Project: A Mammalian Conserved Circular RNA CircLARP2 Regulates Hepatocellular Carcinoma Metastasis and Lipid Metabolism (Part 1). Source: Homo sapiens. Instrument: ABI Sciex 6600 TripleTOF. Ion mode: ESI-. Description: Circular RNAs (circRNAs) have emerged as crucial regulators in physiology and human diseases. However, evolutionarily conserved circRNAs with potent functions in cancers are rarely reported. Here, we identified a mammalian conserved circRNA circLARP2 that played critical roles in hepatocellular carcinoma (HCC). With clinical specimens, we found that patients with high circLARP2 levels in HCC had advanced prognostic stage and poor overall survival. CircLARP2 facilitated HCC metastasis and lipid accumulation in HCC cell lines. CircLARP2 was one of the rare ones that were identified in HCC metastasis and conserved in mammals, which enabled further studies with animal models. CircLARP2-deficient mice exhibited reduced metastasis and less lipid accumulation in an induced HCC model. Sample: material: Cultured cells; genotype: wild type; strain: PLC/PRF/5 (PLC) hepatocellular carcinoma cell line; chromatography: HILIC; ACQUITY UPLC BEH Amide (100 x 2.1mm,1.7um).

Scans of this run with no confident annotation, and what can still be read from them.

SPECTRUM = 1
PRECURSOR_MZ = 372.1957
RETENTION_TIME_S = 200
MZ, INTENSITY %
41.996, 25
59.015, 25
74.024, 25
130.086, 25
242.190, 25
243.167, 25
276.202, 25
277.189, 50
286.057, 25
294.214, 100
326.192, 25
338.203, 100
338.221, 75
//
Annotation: Neutral losses: CH2O2 to 326.192. Fragments with one fitting formula: 74.024 C2H4NO2-. Often a marker: 74.024 (glycinate); isomers are possible.

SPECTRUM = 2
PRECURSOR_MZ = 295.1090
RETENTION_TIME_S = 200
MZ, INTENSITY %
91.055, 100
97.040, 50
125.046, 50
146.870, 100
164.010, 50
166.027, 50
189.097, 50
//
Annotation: Best ion formula, uncertain: C17H15N2O3-. Much of the strong signal is not assigned to this ion.

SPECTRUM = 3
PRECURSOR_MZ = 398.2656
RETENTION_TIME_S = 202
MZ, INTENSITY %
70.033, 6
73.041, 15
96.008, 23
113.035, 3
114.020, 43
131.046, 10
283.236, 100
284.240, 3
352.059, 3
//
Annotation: Ion formula C20H36N3O5-; adduct and structure open.

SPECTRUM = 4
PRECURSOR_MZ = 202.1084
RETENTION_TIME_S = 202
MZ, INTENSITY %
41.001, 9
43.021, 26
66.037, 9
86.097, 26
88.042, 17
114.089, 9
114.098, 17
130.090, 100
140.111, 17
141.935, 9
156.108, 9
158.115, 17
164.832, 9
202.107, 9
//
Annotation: Best ion formula, uncertain: C9H16NO4-. This scan alone may not settle the call. Much of the strong signal is not assigned to this ion.

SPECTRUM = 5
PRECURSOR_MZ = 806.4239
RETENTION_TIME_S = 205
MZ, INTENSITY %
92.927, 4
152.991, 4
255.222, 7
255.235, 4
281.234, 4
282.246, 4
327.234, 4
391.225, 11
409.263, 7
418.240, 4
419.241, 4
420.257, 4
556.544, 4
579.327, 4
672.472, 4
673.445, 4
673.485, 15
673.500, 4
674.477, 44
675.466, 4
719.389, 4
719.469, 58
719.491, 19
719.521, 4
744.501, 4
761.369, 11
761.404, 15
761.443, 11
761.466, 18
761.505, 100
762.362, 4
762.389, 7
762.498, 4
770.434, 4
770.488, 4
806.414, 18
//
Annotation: Neutral losses: CH3NO to 761.404, C2H7N to 761.369.

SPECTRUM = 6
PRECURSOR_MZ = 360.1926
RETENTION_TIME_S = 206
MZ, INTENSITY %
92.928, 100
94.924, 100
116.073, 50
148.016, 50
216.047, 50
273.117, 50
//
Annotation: Best ion formula, uncertain: C19H26N3O4-. This ion alone may not settle the call. Much of the strong signal is not assigned to this ion.

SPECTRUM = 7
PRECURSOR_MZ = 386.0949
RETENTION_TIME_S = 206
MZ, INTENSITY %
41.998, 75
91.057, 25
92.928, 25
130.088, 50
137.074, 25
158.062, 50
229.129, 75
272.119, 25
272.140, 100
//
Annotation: Tentative formulas, best first: C16H21ClN3O4S- 0.11.

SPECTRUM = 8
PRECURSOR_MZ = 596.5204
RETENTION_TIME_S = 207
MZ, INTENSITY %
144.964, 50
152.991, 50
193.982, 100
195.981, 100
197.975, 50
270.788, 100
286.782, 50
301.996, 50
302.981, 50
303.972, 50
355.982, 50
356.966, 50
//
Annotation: Reads as inorganic or metal-containing ion.

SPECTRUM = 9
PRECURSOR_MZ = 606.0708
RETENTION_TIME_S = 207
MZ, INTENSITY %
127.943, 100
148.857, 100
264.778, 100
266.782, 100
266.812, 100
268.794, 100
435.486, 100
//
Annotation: Reads as inorganic or metal-containing ion. The spectrum may be mixed.

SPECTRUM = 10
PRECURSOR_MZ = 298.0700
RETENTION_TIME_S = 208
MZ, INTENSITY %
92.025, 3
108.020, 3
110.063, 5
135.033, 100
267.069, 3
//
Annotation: Tentative formulas, best first: C14H11F3NO3- 0.61. If right, neutral C14H12F3NO3, [M-H]-.

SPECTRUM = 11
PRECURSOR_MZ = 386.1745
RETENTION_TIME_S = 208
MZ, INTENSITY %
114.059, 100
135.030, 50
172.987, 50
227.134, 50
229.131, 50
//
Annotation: Best ion formula, uncertain: C20H24N3O5-. This ion alone may not settle the call. Much of the strong signal is not assigned to this ion. The spectrum may be mixed.

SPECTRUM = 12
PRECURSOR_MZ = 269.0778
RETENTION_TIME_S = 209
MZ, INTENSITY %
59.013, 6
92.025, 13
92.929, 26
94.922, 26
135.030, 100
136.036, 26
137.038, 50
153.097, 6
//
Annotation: Neutral losses: C5H8O4 to 137.038. Fragments with one fitting formula: 59.013 C2H3O2-.

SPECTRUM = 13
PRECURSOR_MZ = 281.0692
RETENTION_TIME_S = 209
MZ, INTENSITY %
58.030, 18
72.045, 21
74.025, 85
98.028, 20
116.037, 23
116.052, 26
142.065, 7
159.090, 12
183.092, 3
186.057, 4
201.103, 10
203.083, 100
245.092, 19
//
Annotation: Ion formula C13H14ClN2O3-; adduct and structure open. Likely class: Carboxylic acids and derivatives.
Peak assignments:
  m/z 58.030 C2H4NO-
  m/z 72.045 C3H6NO-
  m/z 74.025 C2H4NO2-
  m/z 116.037 C4H6NO3-
  m/z 116.052 C8H6N-
  m/z 142.065 C10H8N-
  m/z 201.103 C12H13N2O-
  m/z 203.083 C11H11N2O2-
  m/z 245.092 C13H13N2O3-
Ranked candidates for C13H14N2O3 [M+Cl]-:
  0.30 N-Acetyltryptophan, CC(=O)NC(Cc1c[nH]c2ccccc12)C(=O)O
  0.70 none of these

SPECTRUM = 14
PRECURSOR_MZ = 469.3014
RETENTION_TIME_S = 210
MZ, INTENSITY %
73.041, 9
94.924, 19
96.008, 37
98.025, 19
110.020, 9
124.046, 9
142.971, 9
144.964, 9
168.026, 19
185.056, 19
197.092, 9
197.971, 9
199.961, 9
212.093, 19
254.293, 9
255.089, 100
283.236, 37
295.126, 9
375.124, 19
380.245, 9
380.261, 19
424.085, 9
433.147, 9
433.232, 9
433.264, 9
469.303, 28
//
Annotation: Fragments with one fitting formula: 98.025 C4H4NO2-, 73.041 C2H5N2O-.

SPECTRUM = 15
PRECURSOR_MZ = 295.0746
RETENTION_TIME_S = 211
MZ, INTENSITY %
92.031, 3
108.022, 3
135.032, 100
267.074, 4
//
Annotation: Tentative formulas, best first: C13H15N2O4S- 0.57. If right, neutral C13H16N2O4S, [M-H]-.

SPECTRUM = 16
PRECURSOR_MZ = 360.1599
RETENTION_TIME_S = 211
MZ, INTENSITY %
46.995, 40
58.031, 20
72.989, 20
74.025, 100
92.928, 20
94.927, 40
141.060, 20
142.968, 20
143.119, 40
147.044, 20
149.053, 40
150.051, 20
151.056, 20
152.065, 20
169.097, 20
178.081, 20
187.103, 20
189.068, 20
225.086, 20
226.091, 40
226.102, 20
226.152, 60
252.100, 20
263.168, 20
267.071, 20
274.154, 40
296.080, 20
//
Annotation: Fragments with one fitting formula: 74.025 C2H4NO2-, 58.031 C2H4NO-. Often a marker: 74.025 (glycinate); isomers are possible. Tentative formulas, best first: C15H26N3O5S- 0.17.
